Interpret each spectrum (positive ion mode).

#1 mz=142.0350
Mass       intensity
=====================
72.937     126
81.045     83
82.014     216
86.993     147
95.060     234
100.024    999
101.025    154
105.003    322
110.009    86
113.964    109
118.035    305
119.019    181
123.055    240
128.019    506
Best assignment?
Reads as magnesium adduct ion (MgC4H8NO3+). (p = 0.70). Retention time: 0.3 min.

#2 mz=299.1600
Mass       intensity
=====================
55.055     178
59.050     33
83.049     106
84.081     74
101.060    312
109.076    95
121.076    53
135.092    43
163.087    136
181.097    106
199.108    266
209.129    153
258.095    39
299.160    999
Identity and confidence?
Tentative composition C14H23N2O5+. Another ion of the same compound would help confirm this. (p = 0.53). Retention time: 0.3 min.

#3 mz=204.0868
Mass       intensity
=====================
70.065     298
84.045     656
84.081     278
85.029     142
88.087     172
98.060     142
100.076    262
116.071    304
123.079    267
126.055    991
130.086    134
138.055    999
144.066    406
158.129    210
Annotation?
Neutral losses: C2H4O2 to 144.066, C2H2O3 to 130.086. Main product ions: 138.055 C7H8NO2+, 126.055 C6H8NO2+, 84.045 C4H6NO+. Likely N-acetylglucosamine, CC(=O)NC1C(O)OC(CO)C(O)C1O or a close isomer (C8H15NO6, [M+H-H2O]+). Class: Organooxygen compounds. (p = 0.73). Retention time: 0.3 min.
Structure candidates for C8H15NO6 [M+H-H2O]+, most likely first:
N-acetylglucosamine, CC(=O)NC1C(O)OC(CO)C(O)C1O 42%
N-Acetyl-D-Mannosamine, CC(=O)NC(C=O)C(O)C(O)C(O)CO 5%
CC(=O)NC1C(O)C(O)OC(CO)C1O 4%
not listed 49%

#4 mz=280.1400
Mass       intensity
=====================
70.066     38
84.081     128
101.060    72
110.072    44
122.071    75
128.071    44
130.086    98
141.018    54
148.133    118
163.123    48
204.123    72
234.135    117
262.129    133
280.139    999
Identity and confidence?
Neutral losses: H2O to 262.129, CH2O2 to 234.135. Fragments: 262.129 C11H20NO6+, 84.081 C5H10N+. Tentative composition C11H22NO7+. (p = 0.54). Retention time: 0.3 min.

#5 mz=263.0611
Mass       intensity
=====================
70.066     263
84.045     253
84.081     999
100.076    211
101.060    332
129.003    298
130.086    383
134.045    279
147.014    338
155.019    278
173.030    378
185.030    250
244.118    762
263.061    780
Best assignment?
Fragments with one fitting formula: 84.045 C4H6NO+, 70.066 C4H8N+. Possible markers: 84.045 (glutamate or glutamine fragment), 70.066 (proline immonium). Formula: undetermined. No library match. Retention time: 0.3 min.

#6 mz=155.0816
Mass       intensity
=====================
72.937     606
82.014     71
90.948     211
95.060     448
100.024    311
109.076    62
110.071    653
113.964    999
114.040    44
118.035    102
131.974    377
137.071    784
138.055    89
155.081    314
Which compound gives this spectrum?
Neutral losses: H2O to 137.071, C2H4O2 to 95.060. Likely formula C7H10N2O2 ([M+H]+, ion C7H11N2O2+). Some main peaks are unassigned, so the spectrum may be mixed. Retention time: 0.3 min.

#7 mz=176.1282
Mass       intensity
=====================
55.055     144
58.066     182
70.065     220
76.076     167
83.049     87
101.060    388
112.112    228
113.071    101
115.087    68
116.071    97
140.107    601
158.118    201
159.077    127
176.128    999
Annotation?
Neutral losses: H2O to 158.118, 2 H2O to 140.107, CH2O2 + H2O to 112.112. [M+H]+ of C8H17NO3; best candidate, uncertain: 5-(2-hydroxypropylamino)pentanoic acid, CC(O)CNCCCCC(=O)O. (p = 0.62). Retention time: 0.3 min.
Structure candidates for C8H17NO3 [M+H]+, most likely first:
5-(2-hydroxypropylamino)pentanoic acid, CC(O)CNCCCCC(=O)O 62%
5-(3-hydroxypropylamino)pentanoic acid, O=C(O)CCCCNCCCO 9%
not listed 29%

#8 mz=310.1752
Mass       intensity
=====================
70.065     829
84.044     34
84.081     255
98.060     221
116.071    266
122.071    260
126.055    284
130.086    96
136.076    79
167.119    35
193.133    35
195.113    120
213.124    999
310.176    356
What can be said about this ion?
Likely Pro-Pro-Pro, O=C(O)C1CCCN1C(=O)C1CCCN1C(=O)C1CCCN1 or a close isomer (C15H23N3O4, [M+H]+). Class: Polypeptides. (p = 0.77). Retention time: 0.4 min.
Structure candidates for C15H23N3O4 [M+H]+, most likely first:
Pro-Pro-Pro, O=C(O)C1CCCN1C(=O)C1CCCN1C(=O)C1CCCN1 77%
not listed 23%

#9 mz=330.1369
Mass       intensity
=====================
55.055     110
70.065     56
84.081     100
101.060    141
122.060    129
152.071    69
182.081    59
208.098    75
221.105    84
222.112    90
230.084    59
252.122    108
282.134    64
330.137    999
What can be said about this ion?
Neutral losses: CH4S to 282.134. Fragments with one fitting formula: 122.060 C7H8NO+, 101.060 C5H9O2+, 55.055 C4H7+. Candidate ion formulas, none certain: C15H24NO5S+, score 0.78. If right, neutral C15H23NO5S, [M+H]+. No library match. Retention time: 0.4 min.

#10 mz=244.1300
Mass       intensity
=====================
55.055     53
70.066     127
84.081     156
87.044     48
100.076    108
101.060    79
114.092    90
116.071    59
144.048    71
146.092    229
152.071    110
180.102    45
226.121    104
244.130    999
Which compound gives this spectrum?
Tentative composition C10H18N3O4+. This scan alone may not settle the call. (p = 0.70). Retention time: 0.4 min.

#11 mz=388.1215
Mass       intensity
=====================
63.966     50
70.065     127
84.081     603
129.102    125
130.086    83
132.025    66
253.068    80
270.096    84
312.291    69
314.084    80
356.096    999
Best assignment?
Neutral losses: CH4O to 356.096. Fragments with one fitting formula: 84.081 C5H10N+, 70.065 C4H8N+. Possible markers: 84.081 (lysine or pipecolate immonium). Candidate ion formulas, none certain: C20H22NO5S+, score 0.71. If right, neutral C20H21NO5S, [M+H]+. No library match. Retention time: 0.4 min.

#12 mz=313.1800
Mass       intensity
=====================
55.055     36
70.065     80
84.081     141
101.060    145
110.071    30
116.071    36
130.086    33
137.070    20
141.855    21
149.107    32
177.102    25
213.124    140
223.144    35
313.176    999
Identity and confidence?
Fragments with one fitting formula: 101.060 C5H9O2+, 84.081 C5H10N+, 70.065 C4H8N+. Possible markers: 84.081 (lysine or pipecolate immonium), 70.065 (proline immonium). Formula: undetermined. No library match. Retention time: 0.4 min.

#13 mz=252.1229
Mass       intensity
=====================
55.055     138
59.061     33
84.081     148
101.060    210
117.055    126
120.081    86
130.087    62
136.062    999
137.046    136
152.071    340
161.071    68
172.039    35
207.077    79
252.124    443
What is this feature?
The ion is C13H18NO4+. Retention time: 0.4 min.

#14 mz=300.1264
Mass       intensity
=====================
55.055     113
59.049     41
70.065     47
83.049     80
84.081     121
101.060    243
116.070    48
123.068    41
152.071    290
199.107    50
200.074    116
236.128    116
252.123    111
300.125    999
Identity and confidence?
Neutral losses: CH4S to 252.123. Fragments with one fitting formula: 152.071 C8H10NO2+, 101.060 C5H9O2+, 84.081 C5H10N+. Possible markers: 84.081 (lysine or pipecolate immonium). Candidate ion formulas, none certain: C14H22NO4S+, score 0.82. If right, neutral C14H21NO4S, [M+H]+. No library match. Retention time: 0.4 min.

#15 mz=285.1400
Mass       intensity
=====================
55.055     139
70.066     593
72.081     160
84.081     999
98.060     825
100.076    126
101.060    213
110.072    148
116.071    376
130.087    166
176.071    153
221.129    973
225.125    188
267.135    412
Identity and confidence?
Fragments with one fitting formula: 98.060 C5H8NO+, 84.081 C5H10N+, 70.066 C4H8N+. Possible markers: 84.081 (lysine or pipecolate immonium), 70.066 (proline immonium). Formula: undetermined. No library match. Retention time: 0.4 min.

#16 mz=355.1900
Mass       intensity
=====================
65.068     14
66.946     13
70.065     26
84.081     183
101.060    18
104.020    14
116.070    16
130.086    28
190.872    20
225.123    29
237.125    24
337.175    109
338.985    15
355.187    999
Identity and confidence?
Fragments with one fitting formula: 116.070 C5H10NO2+, 84.081 C5H10N+, 70.065 C4H8N+. Possible markers: 84.081 (lysine or pipecolate immonium). Formula: undetermined. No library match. Retention time: 0.4 min.

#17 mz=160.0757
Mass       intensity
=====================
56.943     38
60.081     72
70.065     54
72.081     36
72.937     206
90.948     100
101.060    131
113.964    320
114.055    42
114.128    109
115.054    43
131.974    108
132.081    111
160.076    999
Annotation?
Neutral losses: CO to 132.081, CH3NO to 115.054. Peaks explained: 132.081 C9H10N+, 115.054 C9H7+. Tentative composition C10H10NO+. Retention time: 0.5 min.

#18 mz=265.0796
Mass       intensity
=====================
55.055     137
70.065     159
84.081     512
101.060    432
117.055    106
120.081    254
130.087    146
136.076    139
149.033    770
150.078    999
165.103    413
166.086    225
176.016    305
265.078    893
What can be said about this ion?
Peaks explained: 166.086 C9H12NO2+, 149.033 C5H6N2NaO2+, 120.081 C8H10N+, 101.060 C5H9O2+, 84.081 C5H10N+, 70.065 C4H8N+. The ion is C10H14N2NaO5+. Class: Pyrimidine nucleosides. (p = 0.96). Retention time: 0.5 min.

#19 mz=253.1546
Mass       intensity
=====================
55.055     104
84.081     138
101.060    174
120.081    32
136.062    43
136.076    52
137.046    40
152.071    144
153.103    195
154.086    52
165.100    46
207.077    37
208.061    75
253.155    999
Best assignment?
Tentative composition C13H21N2O3+. This scan alone may not settle the call. (p = 0.75). Retention time: 0.5 min.

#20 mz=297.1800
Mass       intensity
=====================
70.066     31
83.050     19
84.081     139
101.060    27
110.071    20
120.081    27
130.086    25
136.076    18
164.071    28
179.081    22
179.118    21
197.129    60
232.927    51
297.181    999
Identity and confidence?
Tentative composition C15H25N2O4+. This spectrum alone may not be enough to confirm it. (p = 0.56). Retention time: 0.5 min.

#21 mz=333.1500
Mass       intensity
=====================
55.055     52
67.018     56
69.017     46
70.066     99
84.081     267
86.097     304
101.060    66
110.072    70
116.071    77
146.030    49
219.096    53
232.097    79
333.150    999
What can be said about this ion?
Fragments with one fitting formula: 86.097 C5H12N+, 84.081 C5H10N+, 70.066 C4H8N+. Possible markers: 86.097 (leucine or isoleucine immonium), 84.081 (lysine or pipecolate immonium), 70.066 (proline immonium). Formula: undetermined. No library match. Retention time: 0.5 min.

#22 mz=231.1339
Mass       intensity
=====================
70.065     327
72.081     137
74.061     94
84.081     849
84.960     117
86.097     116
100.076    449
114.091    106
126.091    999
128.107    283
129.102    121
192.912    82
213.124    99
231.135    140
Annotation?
[M+H]+ of C10H18N2O4, probably N,N'-Diacetyl-lysine, CC(=O)NCCCCC(NC(C)=O)C(=O)O. Class: Carboxylic acids and derivatives. (p = 0.73). Retention time: 0.5 min.
Structure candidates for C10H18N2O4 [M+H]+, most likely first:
N,N'-Diacetyl-lysine, CC(=O)NCCCCC(NC(C)=O)C(=O)O 73%
not listed 27%

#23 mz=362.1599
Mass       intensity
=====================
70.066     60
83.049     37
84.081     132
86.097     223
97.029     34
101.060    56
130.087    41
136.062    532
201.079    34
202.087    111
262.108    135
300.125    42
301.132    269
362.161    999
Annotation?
Fragments with one fitting formula: 136.062 C5H6N5+, 86.097 C5H12N+, 84.081 C5H10N+. Possible markers: 136.062 (protonated adenine), 86.097 (leucine or isoleucine immonium), 84.081 (lysine or pipecolate immonium). Formula: undetermined. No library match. Retention time: 0.5 min.

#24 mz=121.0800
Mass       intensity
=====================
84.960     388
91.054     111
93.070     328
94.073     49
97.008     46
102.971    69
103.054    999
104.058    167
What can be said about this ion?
Formula: undetermined. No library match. Retention time: 0.5 min.

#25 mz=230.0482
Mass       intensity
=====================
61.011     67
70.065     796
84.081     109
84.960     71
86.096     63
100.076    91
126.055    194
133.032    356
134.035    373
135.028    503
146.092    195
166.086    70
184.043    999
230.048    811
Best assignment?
Neutral losses: CH2O2 to 184.043. Tentative composition C9H12NO4S+. This scan alone may not settle the call. (p = 0.76). Retention time: 0.6 min.

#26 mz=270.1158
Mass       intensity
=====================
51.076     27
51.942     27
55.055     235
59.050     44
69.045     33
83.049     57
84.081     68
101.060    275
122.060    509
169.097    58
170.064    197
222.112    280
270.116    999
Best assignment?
Neutral losses: CH4S to 222.112. Fragments with one fitting formula: 122.060 C7H8NO+, 101.060 C5H9O2+, 55.055 C4H7+. Candidate ion formulas, none certain: C13H20NO3S+, score 0.85. If right, neutral C13H19NO3S, [M+H]+. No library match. Retention time: 0.6 min.

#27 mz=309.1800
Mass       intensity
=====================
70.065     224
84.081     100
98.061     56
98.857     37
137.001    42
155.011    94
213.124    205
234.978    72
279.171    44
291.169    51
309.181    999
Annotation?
Neutral losses: H2O to 291.169, CH2O to 279.171. The ion is C16H25N2O4+. This scan alone may not settle the call. (p = 0.94). Retention time: 0.6 min.

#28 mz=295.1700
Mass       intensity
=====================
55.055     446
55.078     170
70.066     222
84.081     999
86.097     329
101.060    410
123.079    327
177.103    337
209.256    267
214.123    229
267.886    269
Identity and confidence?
Fragments with one fitting formula: 101.060 C5H9O2+, 84.081 C5H10N+, 55.055 C4H7+. Possible markers: 84.081 (lysine or pipecolate immonium). Formula: undetermined. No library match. Retention time: 0.6 min.

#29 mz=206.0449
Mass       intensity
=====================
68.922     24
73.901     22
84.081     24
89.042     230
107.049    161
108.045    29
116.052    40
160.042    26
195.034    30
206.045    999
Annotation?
Fragments: 108.045 C6H6NO+, 107.049 C7H7O+. Likely formula C10H7NO4 ([M+H]+, ion C10H8NO4+). Retention time: 0.6 min.

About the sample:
Species: Rattus norvegicus
Instrument: Q Exactive
Preparation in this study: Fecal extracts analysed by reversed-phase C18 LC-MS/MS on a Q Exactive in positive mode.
Treatment: control diet
Material: feces
Project: ONR Primary - Rat - fecal
Tags: ONR, Stool, metabolomics, sleep, GNPS
